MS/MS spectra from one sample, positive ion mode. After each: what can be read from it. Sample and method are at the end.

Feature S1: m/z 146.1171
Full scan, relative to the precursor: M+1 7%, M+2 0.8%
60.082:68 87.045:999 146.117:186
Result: Tentatively Acetylcholine, CC(=O)OCC[N+](C)(C)C or a related isomer (C7H16NO2, [M]+). Estimated probability 0.53. It comes off at 1.0 min. Energy setting: 35.
Candidates for C7H16NO2 [M]+, with the chance of each: Acetylcholine, CC(=O)OCC[N+](C)(C)C 36%; Deoxycarnitine, C[N+](C)(C)CCCC(=O)O 5%; none of these 59%
Peak assignments: 60.082 C3H10N+ loss of C4H6O2; 87.045 C4H7O2+ loss of C3H9N; 146.117 C7H16NO2+ (precursor)

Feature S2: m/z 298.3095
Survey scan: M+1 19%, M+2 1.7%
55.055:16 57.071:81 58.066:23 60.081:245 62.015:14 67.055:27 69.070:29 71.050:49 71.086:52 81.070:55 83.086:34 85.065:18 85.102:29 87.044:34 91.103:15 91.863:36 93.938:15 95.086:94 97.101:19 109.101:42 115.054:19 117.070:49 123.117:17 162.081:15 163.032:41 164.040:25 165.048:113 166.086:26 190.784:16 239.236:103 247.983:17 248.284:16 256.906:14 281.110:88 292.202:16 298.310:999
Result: Likely formula C19H40NO ([M]+, ion C19H40NO+). Estimated probability 0.72. It comes off at 1.0 min. Energy setting: 35.
Candidates for C19H40NO [M]+, with the chance of each: CCCCCCCCCCCCC(=O)CCC[N+](C)(C)C (in silico) 15%; trimethyl(5-oxohexadecyl)azanium, CCCCCCCCCCCC(=O)CCCC[N+](C)(C)C 5%; none of these 80%
Peak assignments: 55.055 C4H7+; 57.071 C4H9+; 58.066 C3H8N+; 60.081 C3H10N+; 67.055 C5H7+; 69.070 C5H9+; 71.050 C4H7O+; 71.086 C5H11+; 81.070 C6H9+; 83.086 C6H11+; 85.065 C5H9O+; 85.102 C6H13+; 95.086 C7H11+; 97.101 C7H13+; 109.101 C8H13+; 123.117 C9H15+; 239.236 C16H31O+ loss of C3H9N; 298.310 C19H40NO+ (precursor)

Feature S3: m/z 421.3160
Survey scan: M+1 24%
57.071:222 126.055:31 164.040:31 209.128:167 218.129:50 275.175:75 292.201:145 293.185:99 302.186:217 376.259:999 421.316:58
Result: Best ion formula, uncertain: C23H41N4O3+. It comes off at 1.0 min. Energy setting: 35.

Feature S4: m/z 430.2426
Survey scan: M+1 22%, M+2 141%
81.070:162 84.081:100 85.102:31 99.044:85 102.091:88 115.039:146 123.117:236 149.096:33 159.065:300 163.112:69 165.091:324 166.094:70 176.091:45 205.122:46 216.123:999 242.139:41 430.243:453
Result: [M+H]+ of C21H35NO8, probably COC(=O)CCC(=O)OCCN1C(C)(C)CC(OC(=O)CCC(=O)OC)CC1(C)C. Estimated probability 0.75. It comes off at 1.0 min. Energy setting: 35.
Candidates for C21H35NO8 [M+H]+, with the chance of each: COC(=O)CCC(=O)OCCN1C(C)(C)CC(OC(=O)CCC(=O)OC)CC1(C)C 75%; none of these 25%
Peak assignments: 81.070 C6H9+; 84.081 C5H10N+ tetrahydropyridinium (piperidine type); 99.044 C5H7O2+; 102.091 C5H12NO+; 115.039 C5H7O3+ (piece *C(=O)CCC(=O)OC); 123.117 C9H15+; 159.065 C7H11O4+ (piece *CCOC(=O)CCC(=O)OC); 163.112 C11H15O+; 165.091 C10H13O2+; 176.091 C7H14NO4+; 205.122 C13H17O2+; 216.123 C10H18NO4+; 242.139 C12H20NO4+; 430.243 C21H36NO8+ (precursor)

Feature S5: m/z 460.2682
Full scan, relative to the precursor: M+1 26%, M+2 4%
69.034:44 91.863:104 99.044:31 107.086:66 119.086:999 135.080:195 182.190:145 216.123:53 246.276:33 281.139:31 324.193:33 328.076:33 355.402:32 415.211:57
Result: Ranked ion formulas (unconfirmed): C26H38NO6+ (score 0.80, explains 62%). Assuming C26H38NO6+: fragment formulas: 216.123 C10H18NO4+, 182.190 C12H24N+, 135.080 C9H11O+, 119.086 C9H11+, 107.086 C8H11+, 69.034 C4H5O+. It comes off at 1.1 min. Energy setting: 35.

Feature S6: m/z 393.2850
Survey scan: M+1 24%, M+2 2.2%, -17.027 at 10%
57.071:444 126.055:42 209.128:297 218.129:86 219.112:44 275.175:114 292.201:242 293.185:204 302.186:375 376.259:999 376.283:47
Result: Best ion formula, uncertain: C21H37N4O3+. It comes off at 1.1 min. Energy setting: 35.

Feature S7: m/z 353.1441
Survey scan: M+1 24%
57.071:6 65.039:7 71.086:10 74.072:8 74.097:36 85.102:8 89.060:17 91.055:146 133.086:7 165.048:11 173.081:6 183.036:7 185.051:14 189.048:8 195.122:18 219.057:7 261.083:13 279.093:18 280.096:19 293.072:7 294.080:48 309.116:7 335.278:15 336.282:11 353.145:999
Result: Low-mass fragments fit 91.055 C7H7+, 89.060 C4H9O2+, 85.102 C6H13+, 74.097 C4H12N+, 74.072 C2H8N3+, 71.086 C5H11+. It comes off at 1.1 min. Energy setting: 35.

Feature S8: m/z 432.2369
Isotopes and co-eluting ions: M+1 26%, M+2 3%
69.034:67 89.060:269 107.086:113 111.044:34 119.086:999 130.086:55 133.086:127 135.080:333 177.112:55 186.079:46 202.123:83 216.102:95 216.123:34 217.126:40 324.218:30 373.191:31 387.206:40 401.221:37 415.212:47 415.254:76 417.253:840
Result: Best ion formula, uncertain: C24H34NO6+. Estimated probability 0.55. It comes off at 1.1 min. Energy setting: 35.
Peak assignments: 69.034 C4H5O+; 107.086 C8H11+; 119.086 C9H11+; 130.086 C6H12NO2+; 135.080 C9H11O+; 202.123 C13H16NO+; 216.102 C13H14NO2+; 415.212 C24H31O6+ loss of NH3

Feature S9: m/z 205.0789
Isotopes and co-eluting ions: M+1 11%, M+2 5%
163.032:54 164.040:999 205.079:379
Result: Likely formula C11H12N2S ([M+H]+, ion C11H13N2S+). Estimated probability 0.77. It comes off at 1.1 min. Energy setting: 35.
Candidates for C11H12N2S [M+H]+, with the chance of each: 1-methyl-2-prop-2-enylsulfanylbenzimidazole, C=CCSc1nc2ccccc2n1C 19%; none of these 81%
Peak assignments: 163.032 C8H7N2S+ loss of C3H6; 164.040 C8H8N2S+•; 205.079 C11H13N2S+ (precursor)

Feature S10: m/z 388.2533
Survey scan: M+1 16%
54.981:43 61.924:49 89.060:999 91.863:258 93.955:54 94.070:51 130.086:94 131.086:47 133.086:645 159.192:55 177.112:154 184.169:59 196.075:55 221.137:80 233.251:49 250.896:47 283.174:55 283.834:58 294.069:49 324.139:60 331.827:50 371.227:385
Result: [M+NH4]+ of C16H34O9, probably Octaethylene glycol, OCCOCCOCCOCCOCCOCCOCCOCCO. Estimated probability 0.87. It comes off at 1.1 min. Energy setting: 35.
Candidates for C16H34O9 [M+NH4]+, with the chance of each: Octaethylene glycol, OCCOCCOCCOCCOCCOCCOCCOCCO 87%; none of these 13%
Peak assignments: 89.060 C4H9O2+ (piece *CCOCCO); 131.086 C10H11+; 133.086 C6H13O3+ (piece *CCOCCOCCO); 177.112 C8H17O4+ (piece *CCOCCOCCOCCO); 184.169 C11H22NO+

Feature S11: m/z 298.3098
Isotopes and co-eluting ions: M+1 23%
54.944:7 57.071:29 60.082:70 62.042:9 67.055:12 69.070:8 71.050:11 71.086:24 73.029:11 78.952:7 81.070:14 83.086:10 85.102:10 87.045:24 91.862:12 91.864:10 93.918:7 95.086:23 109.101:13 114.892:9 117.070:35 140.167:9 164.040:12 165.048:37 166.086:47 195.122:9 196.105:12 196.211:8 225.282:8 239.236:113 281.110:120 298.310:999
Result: Best ion formula, uncertain: C19H40NO+. A better scan would help confirm this. Estimated probability 0.88. It comes off at 1.2 min. Energy setting: 35.
Peak assignments: 57.071 C4H9+; 60.082 C3H10N+; 67.055 C5H7+; 69.070 C5H9+; 71.050 C4H7O+; 71.086 C5H11+; 81.070 C6H9+; 83.086 C6H11+; 85.102 C6H13+; 95.086 C7H11+; 109.101 C8H13+; 239.236 C16H31O+ loss of C3H9N; 298.310 C19H40NO+ (precursor)

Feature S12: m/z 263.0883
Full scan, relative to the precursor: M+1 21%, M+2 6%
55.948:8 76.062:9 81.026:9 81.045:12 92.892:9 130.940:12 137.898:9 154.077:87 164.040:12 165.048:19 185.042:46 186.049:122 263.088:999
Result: Mass differences fit C6H6 to 185.042. Low-mass fragments fit 81.045 C4H5N2+. It comes off at 1.2 min. Energy setting: 35.

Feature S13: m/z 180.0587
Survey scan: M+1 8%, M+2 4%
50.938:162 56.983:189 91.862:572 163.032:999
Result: Likely formula C8H9N3S ([M+H]+, ion C8H10N3S+). A better scan would help confirm this. Estimated probability 0.80. It comes off at 1.3 min. Energy setting: 35.
Peak assignments: 163.032 C8H7N2S+ loss of NH3

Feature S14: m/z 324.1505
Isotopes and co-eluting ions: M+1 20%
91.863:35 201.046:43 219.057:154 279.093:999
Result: Best ion formula, uncertain: C20H23NOP+. Estimated probability 0.59. It comes off at 1.3 min. Energy setting: 35.
Peak assignments: 279.093 C18H16OP+ loss of C2H7N

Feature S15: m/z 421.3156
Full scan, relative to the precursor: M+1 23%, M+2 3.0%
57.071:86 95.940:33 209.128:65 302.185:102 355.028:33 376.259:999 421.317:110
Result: Best ion formula, uncertain: C23H41N4O3+. It comes off at 1.3 min. Energy setting: 35.

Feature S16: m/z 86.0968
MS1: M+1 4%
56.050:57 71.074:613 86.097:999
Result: Best ion formula, uncertain: C5H12N+. Estimated probability 0.84. It comes off at 1.3 min. Energy setting: 35.
Candidates, with the chance of each: n,n,n-trimethylethenaminium, C=C[N+](C)(C)C as [M]+ 17%; diethyl(methanidylidene)azanium, [CH-]=[N+](CC)CC as [M+H]+ 7%; N-ethenyl-N-methylethanamine, C=CN(C)CC as [M+H]+ 3%; none of these 73%
Peak assignments: 56.050 C3H6N+ loss of C2H6; 86.097 C5H12N+ (precursor)

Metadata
MS platform: Thermo Q Exactive Orbitrap
This injection: run type: pooled QC; material: Eye tissue; chromatography: HILIC; Thermo Accucore Amide HILIC (150 x 2.1mm, 2.6um)
Title: Metabolomic analysis of Axon Regeneration in Xenopus laevis Retina
